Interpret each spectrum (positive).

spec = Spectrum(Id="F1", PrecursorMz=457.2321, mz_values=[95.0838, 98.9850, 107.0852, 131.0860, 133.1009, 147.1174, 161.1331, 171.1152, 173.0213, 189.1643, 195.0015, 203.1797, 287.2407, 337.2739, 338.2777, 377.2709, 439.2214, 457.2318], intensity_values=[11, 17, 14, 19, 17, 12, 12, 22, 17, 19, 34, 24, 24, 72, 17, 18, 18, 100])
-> Mass differences fit H2O to 439.2214. Best ion formula, uncertain: C21H39NaO7P+. RT = 7.2 min

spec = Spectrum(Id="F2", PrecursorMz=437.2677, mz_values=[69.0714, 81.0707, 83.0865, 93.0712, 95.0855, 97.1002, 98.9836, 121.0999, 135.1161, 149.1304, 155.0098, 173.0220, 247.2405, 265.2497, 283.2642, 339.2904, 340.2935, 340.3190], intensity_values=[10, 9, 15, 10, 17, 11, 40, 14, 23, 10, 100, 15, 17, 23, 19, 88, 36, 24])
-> Mass differences fit H3PO4 to 339.2904. By mass alone: 135.1161 C10H15+, 95.0855 C7H11+. RT = 7.7 min

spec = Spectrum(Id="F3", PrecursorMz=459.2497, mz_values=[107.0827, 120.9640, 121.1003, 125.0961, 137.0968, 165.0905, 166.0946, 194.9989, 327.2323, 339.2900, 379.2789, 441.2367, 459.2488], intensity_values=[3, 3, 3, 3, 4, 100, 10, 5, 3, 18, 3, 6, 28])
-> Best ion formula, uncertain: C21H41NaO7P+. This ion alone may not settle the call. RT = 7.7 min

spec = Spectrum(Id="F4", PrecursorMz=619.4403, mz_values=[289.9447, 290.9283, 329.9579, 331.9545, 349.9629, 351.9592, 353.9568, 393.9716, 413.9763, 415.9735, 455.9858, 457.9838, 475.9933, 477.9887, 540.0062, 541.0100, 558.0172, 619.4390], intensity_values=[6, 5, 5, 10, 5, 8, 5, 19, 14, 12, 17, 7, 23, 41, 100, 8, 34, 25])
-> Best ion formula, uncertain: C31H64NaO10+. This ion alone may not settle the call. Much of the strong signal is not assigned to this ion. RT = 8.1 min

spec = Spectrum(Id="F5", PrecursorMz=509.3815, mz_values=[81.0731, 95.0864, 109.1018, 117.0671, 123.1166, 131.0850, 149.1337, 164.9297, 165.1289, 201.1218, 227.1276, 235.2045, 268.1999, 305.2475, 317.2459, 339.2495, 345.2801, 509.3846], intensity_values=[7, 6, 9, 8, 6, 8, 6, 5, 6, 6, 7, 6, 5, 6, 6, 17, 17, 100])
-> Best ion formula, uncertain: C30H53O6+. This scan alone may not settle the call. RT = 8.3 min

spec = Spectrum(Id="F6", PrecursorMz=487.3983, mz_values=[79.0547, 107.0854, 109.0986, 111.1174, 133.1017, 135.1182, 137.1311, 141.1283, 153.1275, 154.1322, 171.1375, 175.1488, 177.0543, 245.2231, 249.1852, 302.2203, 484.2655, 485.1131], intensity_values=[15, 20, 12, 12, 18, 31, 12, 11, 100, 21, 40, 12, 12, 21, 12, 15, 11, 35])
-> By mass alone: 153.1275 C10H17O+, 107.0854 C8H11+, 79.0547 C6H7+. RT = 8.3 min

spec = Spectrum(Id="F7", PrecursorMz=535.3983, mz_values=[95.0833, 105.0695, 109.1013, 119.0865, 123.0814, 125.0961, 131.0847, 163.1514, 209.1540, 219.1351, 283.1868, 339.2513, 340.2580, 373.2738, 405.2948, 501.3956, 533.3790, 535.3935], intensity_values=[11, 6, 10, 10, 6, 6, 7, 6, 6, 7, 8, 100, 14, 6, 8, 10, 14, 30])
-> By mass alone: 131.0847 C10H11+, 125.0961 C8H13O+, 109.1013 C8H13+, 105.0695 C8H9+. RT = 8.7 min

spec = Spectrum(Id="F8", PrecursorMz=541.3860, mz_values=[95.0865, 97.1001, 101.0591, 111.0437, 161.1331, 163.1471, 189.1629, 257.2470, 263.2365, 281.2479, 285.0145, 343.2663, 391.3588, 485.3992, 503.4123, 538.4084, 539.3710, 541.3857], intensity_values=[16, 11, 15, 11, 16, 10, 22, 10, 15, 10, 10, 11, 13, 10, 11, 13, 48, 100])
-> By mass alone: 111.0437 C6H7O2+. RT = 9.0 min

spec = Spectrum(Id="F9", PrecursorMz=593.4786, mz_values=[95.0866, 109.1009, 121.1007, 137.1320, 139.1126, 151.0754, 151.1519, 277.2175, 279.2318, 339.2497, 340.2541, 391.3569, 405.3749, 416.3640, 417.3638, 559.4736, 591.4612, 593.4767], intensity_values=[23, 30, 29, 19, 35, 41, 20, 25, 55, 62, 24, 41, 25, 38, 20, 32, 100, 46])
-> Best ion formula, uncertain: C36H65O6+. RT = 9.4 min

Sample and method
Source: Homo sapiens
MS platform: maXis
Study design: Plasma from people with and without HIV, with and without major depressive disorder (MDD), was analysed to test a low-biomass protocol. Groups cross HIV status, AIDS status and MDD history, with extraction blanks run on two plates.
Sample metadata: mdd onset: After HIV; clinical group: HIV+, Current MDD; material: blood plasma
Title: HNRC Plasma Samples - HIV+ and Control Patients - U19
